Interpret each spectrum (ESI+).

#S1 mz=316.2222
86.0952 = 100 C5H12N+ | 104.0482 = 6 C7H6N+ | 114.0984 = 6 | 119.0487 = 9 C8H7O+ (C7H23N3O3 lost) |
120.0820 = 8 | 129.0978 = 11 | 130.0620 = 11 | 134.0539 = 7 |
161.1006 = 7 | 167.1521 = 8 | 171.1881 = 11 | 183.1467 = 8 |
187.0015 = 7 | 199.1795 = 43 C11H23N2O+ (C4H7NO3 lost) | 203.1418 = 18 C14H19O+ (CH11N3O3 lost) | 219.1331 = 8 C9H19N2O4+ (C6H11N lost) |
221.1066 = 8 | 225.1196 = 7 | 227.1763 = 32 C12H23N2O2+ (C3H7NO2 lost) | 229.1020 = 9 |
255.2092 = 9 | 263.9757 = 10 | 269.0876 = 8 | 286.1129 = 9 |
307.2058 = 8 | 308.8787 = 8 | 313.8877 = 7 | 316.2266 = 8
Call: Ion C15H30N3O4+, likely [M+H]+ of C15H29N3O4; structure open. This scan alone may not settle the call. Elutes at 1.2 min.
Ranked candidates for C15H29N3O4 [M+H]+: 15% Leu-Leu-Ala, CC(C)CC(N)C(=O)NC(CC(C)C)C(=O)NC(C)C(=O)O; 8% Ile-Ile-Ala, CCC(C)C(N)C(=O)NC(C(=O)NC(C)C(=O)O)C(C)CC; 7% Ile-Leu-Ala, CCC(C)C(N)C(=O)NC(CC(C)C)C(=O)NC(C)C(=O)O; 6% Leu-Ile-Ala, CCC(C)C(NC(=O)C(N)CC(C)C)C(=O)NC(C)C(=O)O; 4% Leu-Ala-Leu, CC(C)CC(N)C(=O)NC(C)C(=O)NC(CC(C)C)C(=O)O; 60% something else

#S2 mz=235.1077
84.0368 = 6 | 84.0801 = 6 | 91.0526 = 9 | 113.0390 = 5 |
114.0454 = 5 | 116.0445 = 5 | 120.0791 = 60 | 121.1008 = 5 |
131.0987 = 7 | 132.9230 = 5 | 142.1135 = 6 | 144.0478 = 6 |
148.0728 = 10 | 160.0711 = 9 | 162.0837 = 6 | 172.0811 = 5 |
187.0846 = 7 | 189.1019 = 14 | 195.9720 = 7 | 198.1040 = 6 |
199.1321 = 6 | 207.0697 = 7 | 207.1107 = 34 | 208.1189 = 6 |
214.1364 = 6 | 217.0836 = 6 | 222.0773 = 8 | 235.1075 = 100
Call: Ion C12H15N2O3+, likely [M+H]+ of C12H14N2O3; structure open. Elutes at 1.3 min.

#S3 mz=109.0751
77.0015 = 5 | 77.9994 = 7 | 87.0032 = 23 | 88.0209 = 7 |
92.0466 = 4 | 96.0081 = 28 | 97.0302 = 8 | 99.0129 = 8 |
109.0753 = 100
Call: Best ion formula, uncertain: C6H9N2+. This scan alone may not settle the call. Elutes at 1.3 min.

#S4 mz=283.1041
86.0962 = 32 C5H12N+ (C9H4NNaO3 lost) | 110.0749 = 17 | 118.0651 = 11 C8H8N+ (C6H8NNaO3 lost) | 120.0698 = 10 |
147.0855 = 11 | 168.0769 = 9 C10H11NNa+ (C4H5NO3 lost) | 200.1810 = 12 | 204.0765 = 15 C13H11NNa+ (CH5NO3 lost) |
254.9285 = 7 | 283.1062 = 100 precursor
Call: Tentatively cyclo(tyrosyl-prolyl), O=C1NC(Cc2ccc(O)cc2)C(=O)N2CCCC12 or a related isomer (C14H16N2O3, [M+Na]+). Another ion of the same compound would help confirm this. Elutes at 1.4 min.

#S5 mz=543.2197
84.0428 = 3 | 84.0817 = 4 C5H10N+ | 86.0946 = 3 | 120.0811 = 7 C8H10N+ |
160.0849 = 4 | 182.0821 = 3 | 187.0713 = 4 | 196.0578 = 4 |
206.0844 = 3 | 236.1023 = 4 | 240.1518 = 3 | 243.0388 = 3 |
261.0894 = 4 | 283.1051 = 100 | 284.1053 = 16 | 301.1192 = 4 |
303.0867 = 4 | 308.9968 = 4 | 325.1797 = 3 | 334.0808 = 4 |
335.0815 = 6 | 350.0439 = 4 | 353.0557 = 5 | 354.2151 = 4 |
356.0708 = 3 | 447.1505 = 4 | 530.2454 = 6 | 541.3435 = 12
Call: The ion is C28H32N4NaO6+. This scan alone may not settle the call. Elutes at 1.4 min.

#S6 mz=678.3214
130.0615 = 4 C4H8N3O2+ | 147.0759 = 9 C5H11N2O3+ | 172.0507 = 7 C9H6N3O+ | 189.0791 = 5 |
190.0598 = 33 C9H8N3O2+ | 191.0673 = 7 C7H7N6O+ | 209.0909 = 5 C10H13N2O3+ | 217.0732 = 15 C12H11NO3+• |
218.0742 = 7 | 235.0810 = 73 | 237.0858 = 4 | 244.1286 = 23 |
261.1207 = 9 | 276.1139 = 4 | 280.1691 = 6 C19H22NO+ | 294.1156 = 6 |
300.0732 = 4 | 304.1058 = 40 | 305.1054 = 5 | 322.0183 = 4 |
322.1177 = 19 | 322.1552 = 4 | 323.1440 = 4 | 407.2037 = 5 |
435.1972 = 29 | 546.5004 = 5 | 604.0864 = 4 | 678.3244 = 100 precursor
Call: Best ion formula, uncertain: C29H44N9O10+. Elutes at 1.4 min.

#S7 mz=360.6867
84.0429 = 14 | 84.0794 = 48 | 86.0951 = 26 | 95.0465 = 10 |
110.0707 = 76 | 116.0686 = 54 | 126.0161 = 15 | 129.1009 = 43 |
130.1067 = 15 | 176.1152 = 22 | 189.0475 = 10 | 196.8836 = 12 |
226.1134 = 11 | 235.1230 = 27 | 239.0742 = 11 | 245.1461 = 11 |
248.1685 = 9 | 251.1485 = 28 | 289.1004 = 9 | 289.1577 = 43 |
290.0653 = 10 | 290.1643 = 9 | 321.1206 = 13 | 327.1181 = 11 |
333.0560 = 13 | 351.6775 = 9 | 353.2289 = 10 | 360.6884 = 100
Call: By mass alone: 86.0951 C5H12N+, 84.0794 C5H10N+. No formula scored well. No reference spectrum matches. Elutes at 1.4 min.

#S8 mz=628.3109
104.0512 = 16 | 132.0846 = 5 C6H14NS+ | 147.1103 = 5 | 148.1127 = 4 C10H14N+ |
169.0960 = 5 C8H13N2O2+ | 175.0828 = 5 C5H11N4O3+ | 183.0710 = 5 | 185.0699 = 5 |
201.0948 = 4 | 209.1173 = 4 | 226.1549 = 5 C11H20N3O2+ | 227.1528 = 8 C15H19N2+ |
230.0793 = 4 | 244.1299 = 4 | 244.1658 = 31 C11H22N3O3+ | 300.0609 = 4 |
314.1145 = 6 | 315.2090 = 6 | 352.0031 = 4 | 380.6590 = 4 |
383.1189 = 4 C15H19N4O8+ | 432.1212 = 9 | 520.2223 = 4 C24H34N5O6S+ (C3H12N2O2 lost) | 534.2604 = 4 |
584.5716 = 4 | 612.3217 = 4 | 626.2666 = 5 | 628.3109 = 100 precursor
Call: Ion C27H46N7O8S+, likely [M+H]+ of C27H45N7O8S; structure open. This scan alone may not settle the call. Elutes at 1.4 min.
Ranked candidates for C27H45N7O8S [M+H]+: 18% CSCCC(NC(=O)C(C)NC(=O)C1CCC(=O)N1)C(=O)NC(C)C(=O)N1CCCC1C(=O)NC(CCCCN)C(=O)O (in silico); 82% something else

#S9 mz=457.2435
107.0490 = 7 C7H7O+ | 136.0745 = 20 C8H10NO+ | 154.0707 = 5 C4H12NO5+ | 155.0802 = 5 C7H11N2O2+ |
169.1339 = 4 C9H17N2O+ | 197.1274 = 32 C10H17N2O2+ | 198.1289 = 4 | 233.1256 = 3 |
261.1229 = 100 C14H17N2O3+ (C10H16N2O2 lost) | 262.1254 = 12 | 263.1243 = 4 | 341.2563 = 5 C22H33N2O+ (C2N2O4 lost)
Call: Tentatively Mabetailiamide, CC(C)C1NC(=O)C2CCCN2C(=O)C(Cc2ccc(O)cc2)NC(=O)C2CCCN2C1=O or a related isomer (C24H32N4O5, [M+H]+). Elutes at 1.5 min.
Ranked candidates for C24H32N4O5 [M+H]+: 59% Mabetailiamide, CC(C)C1NC(=O)C2CCCN2C(=O)C(Cc2ccc(O)cc2)NC(=O)C2CCCN2C1=O; 41% something else

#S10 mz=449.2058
84.0498 = 10 | 104.0521 = 56 C4H10NS+ | 112.0788 = 9 | 116.0705 = 63 C5H10NO2+ |
130.0853 = 36 C6H12NO2+ | 154.0697 = 8 C4H12NO5+ | 167.0937 = 8 | 173.0928 = 35 C7H13N2O3+ |
174.1036 = 8 | 175.1074 = 35 C7H15N2O3+ | 182.0767 = 8 C4H12N3O5+ | 185.0929 = 63 C8H13N2O3+ |
186.0971 = 12 | 203.1026 = 52 C8H15N2O4+ | 205.1035 = 20 C13H17S+ | 211.1460 = 10 C16H19+ |
247.1088 = 44 C10H19N2O3S+ | 248.1127 = 23 C10H18NO6+ | 271.1126 = 10 | 288.1353 = 18 |
316.1322 = 100 C13H22N3O4S+ (C5H11NO3 lost) | 317.1368 = 14 | 317.1579 = 14 | 317.6871 = 11 |
320.1331 = 10 C17H22NO3S+ (CH11N3O4 lost) | 320.1498 = 9 | 334.1400 = 29 | 348.1513 = 14
Call: Likely CSCCC(NC(=O)C(NC(=O)C(N)C(C)O)C(C)O)C(=O)N1CCCC1C(=O)O or a close isomer (C18H32N4O7S, [M+H]+). Likely class: Carboxylic acids and derivatives. Elutes at 1.5 min.
Ranked candidates for C18H32N4O7S [M+H]+: 75% CSCCC(NC(=O)C(NC(=O)C(N)C(C)O)C(C)O)C(=O)N1CCCC1C(=O)O; 25% something else

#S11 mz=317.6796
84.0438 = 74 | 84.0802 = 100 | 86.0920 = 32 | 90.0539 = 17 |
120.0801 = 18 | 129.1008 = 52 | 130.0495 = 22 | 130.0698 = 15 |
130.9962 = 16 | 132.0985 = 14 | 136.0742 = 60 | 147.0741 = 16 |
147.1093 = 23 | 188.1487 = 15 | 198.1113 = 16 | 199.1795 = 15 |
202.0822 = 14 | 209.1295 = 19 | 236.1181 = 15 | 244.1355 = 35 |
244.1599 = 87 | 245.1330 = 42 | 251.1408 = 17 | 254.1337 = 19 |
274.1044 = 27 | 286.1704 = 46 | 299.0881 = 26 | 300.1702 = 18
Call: By mass alone: 90.0539 C3H8NO2+, 84.0802 C5H10N+, 84.0438 C4H6NO+. No formula scored well. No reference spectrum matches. Elutes at 1.5 min.

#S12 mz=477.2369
101.0702 = 5 C4H9N2O+ | 120.0827 = 7 C5H14NS+ | 126.0543 = 5 C6H8NO2+ | 136.0761 = 6 C8H10NO+ |
147.0679 = 5 | 150.0543 = 21 C8H8NO2+ | 151.0610 = 10 C6H7N4O+ | 205.0623 = 6 C7H13N2O3S+ |
214.0549 = 7 | 215.0582 = 5 | 219.1471 = 6 C13H19N2O+ | 221.1011 = 6 |
229.1531 = 100 C11H21N2O3+ | 230.1140 = 23 | 230.1477 = 10 C10H20N3O3+ | 230.1768 = 6 |
244.1284 = 9 C10H18N3O4+ | 244.1760 = 7 | 249.0898 = 41 | 282.1815 = 6 C14H24N3O3+ (C6H13NO4S lost) |
284.1533 = 5 C11H26NO5S+ (C9H11N3O2 lost) | 318.6873 = 6 | 325.0061 = 6 | 329.1427 = 6 |
335.0926 = 7 | 375.1265 = 6 | 431.2122 = 5 | 477.2415 = 11 precursor
Call: Ion C20H37N4O7S+, likely [M+H]+ of C20H36N4O7S; structure open. This scan alone may not settle the call. Elutes at 1.6 min.
Ranked candidates for C20H36N4O7S [M+H]+: 7% CCC(C)C(NC(=O)C1CCCN1C(=O)C(CCS(C)=O)NC(=O)C(N)C(C)O)C(=O)O (in silico); 3% CC(C)CC(NC(=O)C1CCCN1C(=O)C(CCS(C)=O)NC(=O)C(N)C(C)O)C(=O)O (in silico); 90% something else

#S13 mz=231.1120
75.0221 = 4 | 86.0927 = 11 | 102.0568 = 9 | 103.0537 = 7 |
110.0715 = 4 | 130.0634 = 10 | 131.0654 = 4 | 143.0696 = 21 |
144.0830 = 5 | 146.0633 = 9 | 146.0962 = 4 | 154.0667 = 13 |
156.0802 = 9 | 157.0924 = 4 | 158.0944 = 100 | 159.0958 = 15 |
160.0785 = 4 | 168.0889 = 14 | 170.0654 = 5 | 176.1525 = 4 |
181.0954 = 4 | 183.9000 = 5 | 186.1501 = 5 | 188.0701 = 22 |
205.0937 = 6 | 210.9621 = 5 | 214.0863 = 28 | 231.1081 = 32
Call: The ion is C13H15N2O2+. This scan alone may not settle the call. Some main peaks are unassigned, so the spectrum may be mixed. Elutes at 1.6 min.

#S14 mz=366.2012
86.0958 = 66 C5H12N+ | 110.0730 = 14 | 120.0800 = 39 C8H10N+ | 121.0831 = 22 |
140.0680 = 13 | 146.0470 = 10 C8H6N2O+• | 146.0782 = 12 | 166.0749 = 18 |
167.1171 = 10 C9H15N2O+ (C9H13NO4 lost) | 183.1435 = 12 | 201.1234 = 22 C9H17N2O3+ (C9H11NO2 lost) | 219.1416 = 26 |
222.9990 = 13 | 231.0621 = 13 | 233.1655 = 100 C14H21N2O+ (C4H7NO4 lost) | 235.1782 = 12 C14H23N2O+ (C4H5NO4 lost) |
236.1274 = 11 C13H18NO3+ (C5H10N2O2 lost) | 239.0238 = 17 | 247.0631 = 14 | 261.0751 = 12 |
261.1559 = 29 | 277.0172 = 11 | 302.8433 = 11 | 304.1186 = 16 |
317.1052 = 23 | 319.2430 = 11 | 324.0889 = 13 | 336.1349 = 16
Call: Best ion formula, uncertain: C18H28N3O5+. Elutes at 1.7 min.
Ranked candidates for C18H27N3O5 [M+H]+: 15% Leu-Phe-Ser, CC(C)CC(N)C(=O)NC(Cc1ccccc1)C(=O)NC(CO)C(=O)O; 10% Phe-Ile-Ser, CCC(C)C(NC(=O)C(N)Cc1ccccc1)C(=O)NC(CO)C(=O)O; 9% Phe-Leu-Ser, CC(C)CC(NC(=O)C(N)Cc1ccccc1)C(=O)NC(CO)C(=O)O; 7% Ile-Phe-Ser, CCC(C)C(N)C(=O)NC(Cc1ccccc1)C(=O)NC(CO)C(=O)O; 6% Leu-Ser-Phe, CC(C)CC(N)C(=O)NC(CO)C(=O)NC(Cc1ccccc1)C(=O)O; 53% something else

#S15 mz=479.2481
110.0720 = 11 | 132.9852 = 10 | 136.0710 = 29 C3H10N3O3+ | 168.0479 = 9 |
183.1480 = 54 C10H19N2O+ | 184.1510 = 27 | 203.0952 = 11 | 211.1424 = 100 C11H19N2O2+ |
213.0884 = 11 C12H11N3O+• | 222.8885 = 14 | 238.8376 = 11 | 249.1584 = 15 C14H21N2O2+ |
253.1291 = 16 | 265.9257 = 10 | 269.0593 = 10 | 269.1134 = 84 C12H17N2O5+ |
270.1487 = 27 C17H20NO2+ | 274.0266 = 14 | 277.1644 = 15 | 284.1054 = 11 C17H16O4+• |
284.1607 = 26 C13H22N3O4+ (C10H13NO3 lost) | 315.0078 = 12 | 327.1707 = 13 C19H23N2O3+ (C4H12N2O4 lost) | 328.9236 = 11 |
331.1128 = 11 C16H17N3O5+• | 374.2031 = 30 C17H30N2O7+• | 375.2184 = 17 | 479.2500 = 93 precursor
Call: Ion C23H35N4O7+, likely [M+H]+ of C23H34N4O7; structure open. This scan alone may not settle the call. Elutes at 1.7 min.

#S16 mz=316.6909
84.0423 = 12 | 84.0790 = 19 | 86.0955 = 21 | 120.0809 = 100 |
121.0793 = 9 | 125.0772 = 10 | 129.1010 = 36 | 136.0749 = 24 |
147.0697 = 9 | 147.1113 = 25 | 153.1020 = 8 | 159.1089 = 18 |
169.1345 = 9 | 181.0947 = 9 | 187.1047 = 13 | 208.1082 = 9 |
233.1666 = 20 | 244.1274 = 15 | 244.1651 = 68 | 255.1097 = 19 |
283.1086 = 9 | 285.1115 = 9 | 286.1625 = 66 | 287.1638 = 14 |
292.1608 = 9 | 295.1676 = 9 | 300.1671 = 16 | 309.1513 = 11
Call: By mass alone: 86.0955 C5H12N+. No formula scored well. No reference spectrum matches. Elutes at 1.7 min.

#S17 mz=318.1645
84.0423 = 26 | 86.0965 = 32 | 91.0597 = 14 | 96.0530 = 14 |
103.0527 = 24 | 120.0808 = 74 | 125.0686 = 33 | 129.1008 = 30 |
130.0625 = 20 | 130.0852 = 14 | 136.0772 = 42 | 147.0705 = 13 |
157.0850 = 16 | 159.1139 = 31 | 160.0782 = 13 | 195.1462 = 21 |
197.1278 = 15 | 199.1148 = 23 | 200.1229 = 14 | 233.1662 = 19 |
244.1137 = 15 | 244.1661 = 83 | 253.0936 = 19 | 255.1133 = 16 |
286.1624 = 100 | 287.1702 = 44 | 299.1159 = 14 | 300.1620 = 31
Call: Best ion formula, uncertain: C13H24N3O6+. This scan alone may not settle the call. Elutes at 1.8 min.

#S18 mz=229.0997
125.0695 = 19 C6H9N2O+ (C4H8OS lost) | 153.1019 = 8 C8H13N2O+ (C2H4OS lost) | 181.0957 = 100 C9H13N2O2+ (CH4S lost) | 182.0997 = 9 |
229.0998 = 50 precursor
Call: Tentatively cyclo(methionylpropyl), CSCCC1NC(=O)C2CCCN2C1=O or a related isomer (C10H16N2O2S, [M+H]+). Elutes at 1.8 min.
Ranked candidates for C10H16N2O2S [M+H]+: 60% cyclo(methionylpropyl), CSCCC1NC(=O)C2CCCN2C1=O; 40% something else

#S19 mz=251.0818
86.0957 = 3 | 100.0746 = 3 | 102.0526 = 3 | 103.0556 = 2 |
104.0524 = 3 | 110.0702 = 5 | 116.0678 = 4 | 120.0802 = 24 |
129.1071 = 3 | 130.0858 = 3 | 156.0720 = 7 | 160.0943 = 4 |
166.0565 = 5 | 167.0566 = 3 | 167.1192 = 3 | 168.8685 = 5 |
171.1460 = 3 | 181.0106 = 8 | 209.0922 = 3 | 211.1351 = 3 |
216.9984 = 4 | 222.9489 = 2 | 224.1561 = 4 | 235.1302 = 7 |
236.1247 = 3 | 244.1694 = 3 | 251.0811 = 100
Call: The ion is C10H16N2NaO2S+. Another ion of the same compound would help confirm this. Elutes at 1.8 min.

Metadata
Species named by the depositors: Homo sapiens
Mass spectrometer: maXis
Preparation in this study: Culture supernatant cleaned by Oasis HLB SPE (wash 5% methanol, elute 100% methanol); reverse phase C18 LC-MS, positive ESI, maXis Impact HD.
Sample metadata: strain: Propionibacterium acnes HL038PA1; extract: SPE, 100% methanol elution; material: culture supernatant; method: C18 reverse phase, positive ESI, maXis Impact HD; medium: tryptic soy broth; setting: anaerobic
Project: HMP cultures full set
Keywords: bacteria, cultures, gut
